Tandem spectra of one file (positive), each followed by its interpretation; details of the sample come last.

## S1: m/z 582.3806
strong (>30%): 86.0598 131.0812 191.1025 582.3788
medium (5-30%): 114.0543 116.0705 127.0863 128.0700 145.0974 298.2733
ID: Fragments with one fitting formula: 145.0974 C6H13N2O2+, 131.0812 C5H11N2O2+, 127.0863 C6H11N2O+, 116.0705 C5H10NO2+, 114.0543 C5H8NO2+, 86.0598 C4H8NO+. tR 13.5 min.

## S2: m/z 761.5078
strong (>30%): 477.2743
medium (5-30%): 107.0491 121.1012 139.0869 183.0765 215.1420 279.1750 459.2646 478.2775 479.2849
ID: Fragments with one fitting formula: 139.0869 C7H11N2O+, 121.1012 C9H13+, 107.0491 C7H7O+. tR 14.0 min.

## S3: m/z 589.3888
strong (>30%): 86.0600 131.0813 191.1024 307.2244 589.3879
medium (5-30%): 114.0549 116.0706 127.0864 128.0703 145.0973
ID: Fragments with one fitting formula: 145.0973 C6H13N2O2+, 131.0813 C5H11N2O2+, 128.0703 C6H10NO2+, 127.0864 C6H11N2O+, 116.0706 C5H10NO2+, 114.0549 C5H8NO2+, 86.0600 C4H8NO+. tR 14.1 min.

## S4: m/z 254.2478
strong (>30%): 254.2482 [precursor]
medium (5-30%): 69.0706 [C5H9+] 81.0702 [C6H9+] 83.0853 [C6H11+] 93.0699 [C7H9+] 95.0856 [C7H11+] 97.1010 [C7H13+] 100.0758 [C5H10NO+] 219.2113 [C16H27+ loss of H2O + NH3] 237.2213 [C16H29O+ loss of NH3]
ID: C16H32NO+; most likely C16H31NO as [M+H]+. No structure assigned. Class: Fatty Acyls. tR 14.2 min.

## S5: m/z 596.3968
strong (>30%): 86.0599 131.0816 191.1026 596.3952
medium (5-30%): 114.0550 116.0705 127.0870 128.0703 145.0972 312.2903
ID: Fragments with one fitting formula: 145.0972 C6H13N2O2+, 131.0816 C5H11N2O2+, 128.0703 C6H10NO2+, 127.0870 C6H11N2O+, 116.0705 C5H10NO2+, 114.0550 C5H8NO2+, 86.0599 C4H8NO+. tR 14.5 min.

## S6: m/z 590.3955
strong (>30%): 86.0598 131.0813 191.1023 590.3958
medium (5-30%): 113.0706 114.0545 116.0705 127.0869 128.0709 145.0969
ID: Fragments with one fitting formula: 145.0969 C6H13N2O2+, 131.0813 C5H11N2O2+, 128.0709 C6H10NO2+, 127.0869 C6H11N2O+, 116.0705 C5H10NO2+, 114.0545 C5H8NO2+, 113.0706 C5H9N2O+, 86.0598 C4H8NO+. Formula candidates: C36H52N3O4+ (89% of fragment height). tR 14.8 min.

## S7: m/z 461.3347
strong (>30%): 461.3346 [precursor]
medium (5-30%): 120.0809 [C8H10N+]
weak (<5%): 112.0369 [C3H7NNaO2+]
ID: C25H46N2NaO4+; most likely C25H46N2O4 as [M+Na]+. No structure assigned. Class: Carboxylic acids and derivatives. This ion alone may not settle the call. tR 14.9 min.

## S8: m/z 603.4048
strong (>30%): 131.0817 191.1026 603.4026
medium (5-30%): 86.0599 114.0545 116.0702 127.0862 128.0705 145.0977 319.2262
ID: Fragments with one fitting formula: 131.0817 C5H11N2O2+, 128.0705 C6H10NO2+, 116.0702 C5H10NO2+, 114.0545 C5H8NO2+, 86.0599 C4H8NO+. tR 15.1 min.

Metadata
Sample origin: Pseudoalteromonas
Acquired on: impact II
Study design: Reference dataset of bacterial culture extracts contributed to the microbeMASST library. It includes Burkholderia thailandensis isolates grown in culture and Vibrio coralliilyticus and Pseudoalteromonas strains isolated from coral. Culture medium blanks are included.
Sample: extract: fresh (wet) material; material: bacterial culture from coral isolate
